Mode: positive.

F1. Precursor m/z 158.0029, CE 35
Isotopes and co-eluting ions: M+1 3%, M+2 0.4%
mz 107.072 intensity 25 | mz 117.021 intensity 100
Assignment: Reads as inorganic or metal-containing ion. This scan alone may not settle the call. Estimated probability 0.78. Retention 27.0 min.

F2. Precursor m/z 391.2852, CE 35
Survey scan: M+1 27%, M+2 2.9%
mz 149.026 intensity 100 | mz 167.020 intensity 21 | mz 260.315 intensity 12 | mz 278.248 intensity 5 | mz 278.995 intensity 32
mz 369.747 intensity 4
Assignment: Tentative composition C24H39O4+. Some main peaks are unassigned, so the spectrum may be mixed. Retention 44.5 min.

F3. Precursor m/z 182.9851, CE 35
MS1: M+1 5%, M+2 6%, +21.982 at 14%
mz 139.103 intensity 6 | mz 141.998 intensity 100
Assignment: Reads as inorganic or metal-containing ion. This scan alone may not settle the call. Estimated probability 0.78. Retention 23.6 min.

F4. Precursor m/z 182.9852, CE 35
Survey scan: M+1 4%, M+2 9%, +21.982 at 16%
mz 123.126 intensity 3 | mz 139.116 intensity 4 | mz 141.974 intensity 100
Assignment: Reads as inorganic or metal-containing ion. Estimated probability 0.65. Retention 21.1 min.

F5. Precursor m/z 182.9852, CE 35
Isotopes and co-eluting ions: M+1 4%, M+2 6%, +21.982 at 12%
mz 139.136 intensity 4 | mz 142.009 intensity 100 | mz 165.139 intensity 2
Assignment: Reads as inorganic or metal-containing ion. This scan alone may not settle the call. Estimated probability 0.78. Retention 19.9 min.

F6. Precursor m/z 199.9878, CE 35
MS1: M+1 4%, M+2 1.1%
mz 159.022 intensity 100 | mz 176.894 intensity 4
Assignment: Reads as inorganic or metal-containing ion. This scan alone may not settle the call. Estimated probability 0.78. Retention 7.7 min.

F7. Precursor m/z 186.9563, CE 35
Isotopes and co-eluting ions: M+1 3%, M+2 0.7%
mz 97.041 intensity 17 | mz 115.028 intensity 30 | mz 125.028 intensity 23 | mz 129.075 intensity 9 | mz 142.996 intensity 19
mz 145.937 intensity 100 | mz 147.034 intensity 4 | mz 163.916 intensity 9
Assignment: Reads as inorganic or metal-containing ion. This scan alone may not settle the call. Estimated probability 0.78. Retention 20.3 min.

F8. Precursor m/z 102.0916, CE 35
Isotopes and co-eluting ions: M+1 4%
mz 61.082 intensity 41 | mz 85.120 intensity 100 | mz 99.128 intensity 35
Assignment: Tentative composition C5H12NO+. This scan alone may not settle the call. Some main peaks are unassigned, so the spectrum may be mixed. Retention 34.0 min.

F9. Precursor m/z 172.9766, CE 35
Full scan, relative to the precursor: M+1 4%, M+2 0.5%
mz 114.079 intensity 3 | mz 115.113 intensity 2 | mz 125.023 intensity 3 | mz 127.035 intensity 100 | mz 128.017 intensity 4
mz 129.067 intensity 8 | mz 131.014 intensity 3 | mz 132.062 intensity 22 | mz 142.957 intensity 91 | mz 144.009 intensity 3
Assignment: Reads as inorganic or metal-containing ion. This scan alone may not settle the call. Estimated probability 0.78. Retention 6.7 min.

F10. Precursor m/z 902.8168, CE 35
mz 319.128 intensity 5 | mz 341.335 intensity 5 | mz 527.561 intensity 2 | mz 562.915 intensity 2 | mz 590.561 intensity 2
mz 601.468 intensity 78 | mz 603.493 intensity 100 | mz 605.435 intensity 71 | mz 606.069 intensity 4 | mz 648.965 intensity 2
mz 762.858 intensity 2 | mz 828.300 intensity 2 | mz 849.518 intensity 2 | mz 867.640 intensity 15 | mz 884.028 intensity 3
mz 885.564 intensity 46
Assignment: Tentative composition C57H108NO6+. The spectrum may be mixed. Retention 0.2 min.

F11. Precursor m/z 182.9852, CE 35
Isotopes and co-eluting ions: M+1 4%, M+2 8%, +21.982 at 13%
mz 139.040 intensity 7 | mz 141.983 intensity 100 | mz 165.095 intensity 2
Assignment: Reads as inorganic or metal-containing ion. Estimated probability 0.65. Retention 24.7 min.

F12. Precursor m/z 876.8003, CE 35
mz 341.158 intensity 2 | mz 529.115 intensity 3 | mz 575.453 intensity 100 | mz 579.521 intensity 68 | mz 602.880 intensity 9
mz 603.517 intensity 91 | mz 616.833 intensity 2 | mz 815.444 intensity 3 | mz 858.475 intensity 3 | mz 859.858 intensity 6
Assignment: Tentative composition C55H106NO6+. This scan alone may not settle the call. Estimated probability 0.77. Retention 0.4 min.

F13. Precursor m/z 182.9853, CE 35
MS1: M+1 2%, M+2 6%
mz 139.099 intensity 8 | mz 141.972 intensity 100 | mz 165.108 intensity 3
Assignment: Reads as inorganic or metal-containing ion. Estimated probability 0.65. Retention 28.4 min.

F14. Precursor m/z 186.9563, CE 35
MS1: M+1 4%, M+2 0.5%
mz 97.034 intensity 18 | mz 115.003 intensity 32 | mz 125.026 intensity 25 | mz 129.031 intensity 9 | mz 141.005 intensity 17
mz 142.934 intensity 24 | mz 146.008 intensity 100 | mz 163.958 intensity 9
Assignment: Reads as inorganic or metal-containing ion. This scan alone may not settle the call. Estimated probability 0.78. Retention 7.9 min.

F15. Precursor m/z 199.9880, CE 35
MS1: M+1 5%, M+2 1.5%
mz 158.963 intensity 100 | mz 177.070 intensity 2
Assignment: Reads as inorganic or metal-containing ion. Estimated probability 0.65. Retention 18.8 min.

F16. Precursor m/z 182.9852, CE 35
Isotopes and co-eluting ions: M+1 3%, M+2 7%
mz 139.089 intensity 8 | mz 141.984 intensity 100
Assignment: Reads as inorganic or metal-containing ion. Estimated probability 0.65. Retention 31.1 min.

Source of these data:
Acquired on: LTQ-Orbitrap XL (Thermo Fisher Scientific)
Run details: blank injection
Dataset: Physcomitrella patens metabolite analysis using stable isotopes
